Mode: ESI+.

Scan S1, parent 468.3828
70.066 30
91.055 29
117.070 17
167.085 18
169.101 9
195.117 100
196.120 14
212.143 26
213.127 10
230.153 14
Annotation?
Ion formula probably C31H50NO2+. Confidence 0.74. Observed at 3.5 min.
Peaks:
- 230.153 = C15H20NO+
- 213.127 = C15H17O+
- 212.143 = C15H18N+
- 195.117 = C15H15+
- 169.101 = C13H13+
- 167.085 = C13H11+
- 117.070 = C9H9+
- 91.055 = C7H7+
- 70.066 = C4H8N+

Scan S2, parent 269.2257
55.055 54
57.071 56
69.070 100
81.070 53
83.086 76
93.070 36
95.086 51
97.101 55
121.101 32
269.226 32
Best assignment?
Ion formula probably C20H29+. Confidence 0.79. Observed at 3.5 min.
Peaks:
- 269.226 = C20H29+ precursor
- 121.101 = C9H13+ (loss of C11H16)
- 97.101 = C7H13+ (loss of C13H16)
- 95.086 = C7H11+ (loss of C13H18)
- 93.070 = C7H9+ (loss of C13H20)
- 83.086 = C6H11+ (loss of C14H18)
- 81.070 = C6H9+ (loss of C14H20)
- 69.070 = C5H9+
- 57.071 = C4H9+
- 55.055 = C4H7+

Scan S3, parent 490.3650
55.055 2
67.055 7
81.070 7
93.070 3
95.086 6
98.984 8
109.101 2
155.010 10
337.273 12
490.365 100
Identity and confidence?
Ion formula probably C31H49NNaO2+. Another ion of the same compound would help confirm this. Confidence 0.72. Observed at 3.5 min.
Peaks:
- 490.365 = C31H49NNaO2+ precursor
- 109.101 = C8H13+
- 95.086 = C7H11+
- 93.070 = C7H9+
- 81.070 = C6H9+
- 67.055 = C5H7+
- 55.055 = C4H7+

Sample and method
Species: Mus musculus
MS platform: Q Exactive Plus
Treatment: infected, vehicle (water)
Time: 17 days after infection
Material: oesophagus
Strain: C3H/HeJ
Method: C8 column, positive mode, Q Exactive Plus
Health: acute Chagas disease
Dataset: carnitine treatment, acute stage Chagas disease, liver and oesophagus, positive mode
